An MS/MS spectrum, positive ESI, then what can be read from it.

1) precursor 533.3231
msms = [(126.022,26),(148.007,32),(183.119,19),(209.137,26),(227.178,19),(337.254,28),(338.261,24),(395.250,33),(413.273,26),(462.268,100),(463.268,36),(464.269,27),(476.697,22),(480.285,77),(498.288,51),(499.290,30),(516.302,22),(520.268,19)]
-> Ion formula C26H49N2O7S+; adduct and structure open. This scan alone may not settle the call. Elutes at 348 s.

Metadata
Organism: Mus musculus
Mass spectrometer: maXis 4G
Preparation in this study: Plasma extracted with 100% methanol, lyophilized, resuspended in 50:50 methanol:water; undiluted and 10x dilution injected; LC-MS/MS on maXis 4G qTOF.
Run details: setting: germ-free; material: peripheral blood plasma; dose: undiluted; extract: methanol
Study: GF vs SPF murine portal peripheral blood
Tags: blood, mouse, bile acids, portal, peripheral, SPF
